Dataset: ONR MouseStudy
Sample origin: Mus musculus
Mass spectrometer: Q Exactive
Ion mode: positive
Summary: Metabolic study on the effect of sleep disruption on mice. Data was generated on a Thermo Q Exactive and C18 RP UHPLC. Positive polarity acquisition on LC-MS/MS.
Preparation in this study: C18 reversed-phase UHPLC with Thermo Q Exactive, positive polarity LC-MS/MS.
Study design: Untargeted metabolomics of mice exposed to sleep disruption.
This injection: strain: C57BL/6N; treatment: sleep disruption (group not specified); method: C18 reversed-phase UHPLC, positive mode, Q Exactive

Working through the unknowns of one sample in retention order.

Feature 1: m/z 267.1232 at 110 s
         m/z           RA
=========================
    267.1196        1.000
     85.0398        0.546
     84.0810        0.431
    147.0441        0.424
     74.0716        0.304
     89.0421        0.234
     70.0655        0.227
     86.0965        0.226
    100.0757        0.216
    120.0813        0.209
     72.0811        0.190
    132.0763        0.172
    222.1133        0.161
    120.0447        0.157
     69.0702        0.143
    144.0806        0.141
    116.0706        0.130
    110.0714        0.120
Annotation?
Small ions: 144.0806 C10H10N+, 120.0813 C8H10N+, 116.0706 C5H10NO2+, 86.0965 C5H12N+, 85.0398 C3H5N2O+, 84.0810 C5H10N+, 74.0716 C2H8N3+, 72.0811 C4H10N+, 70.0655 C4H8N+, 69.0702 C5H9+.

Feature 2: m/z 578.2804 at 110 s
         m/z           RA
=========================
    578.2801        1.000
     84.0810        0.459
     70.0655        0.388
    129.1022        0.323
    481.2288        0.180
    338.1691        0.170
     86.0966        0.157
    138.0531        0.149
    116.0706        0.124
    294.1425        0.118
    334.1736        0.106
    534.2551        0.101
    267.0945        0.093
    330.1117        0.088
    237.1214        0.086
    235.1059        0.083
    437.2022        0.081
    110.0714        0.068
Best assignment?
C25H41N5NaO9+; most likely C25H41N5O9 as [M+Na]+. No structure assigned. Estimated probability 0.89.
Peak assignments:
  578.2801 = C25H41N5NaO9+ (precursor)
  237.1214 = C10H18N2NaO3+
  235.1059 = C10H16N2NaO3+
  138.0531 = C5H9NNaO2+
  129.1022 = C6H13N2O+
  116.0706 = C5H10NO2+
  110.0714 = C5H8N3+
  86.0966 = C5H12N+
  84.0810 = C5H10N+
  70.0655 = C4H8N+

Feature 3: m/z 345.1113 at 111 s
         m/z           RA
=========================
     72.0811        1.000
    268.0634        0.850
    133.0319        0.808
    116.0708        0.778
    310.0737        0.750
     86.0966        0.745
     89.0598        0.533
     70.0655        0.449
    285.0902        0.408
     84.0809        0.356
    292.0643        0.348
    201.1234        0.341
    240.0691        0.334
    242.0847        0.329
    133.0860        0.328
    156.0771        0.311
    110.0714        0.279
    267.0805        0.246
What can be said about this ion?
Tentative composition C14H21N2O6S+. Estimated probability 0.50.
Peak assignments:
  310.0737 = C14H16NO5S+ (loss of H2O + NH3)
  292.0643 = C14H14NO4S+ (loss of 2 H2O + NH3)
  285.0902 = C12H17N2O4S+ (loss of C2H4O2)
  268.0634 = C12H14NO4S+ (loss of C2H7NO2)
  267.0805 = C12H15N2O3S+ (loss of C2H6O3)
  242.0847 = C11H16NO3S+ (loss of C3H5NO3)
  240.0691 = C11H14NO3S+ (loss of C3H7NO3)
  201.1234 = C9H17N2O3+ (loss of C5H4O3S)
  133.0860 = C6H13O3+
  133.0319 = C5H9O2S+
  116.0708 = C5H10NO2+
  89.0598 = C4H9O2+
  86.0966 = C5H12N+
  84.0809 = C5H10N+
  72.0811 = C4H10N+
  70.0655 = C4H8N+
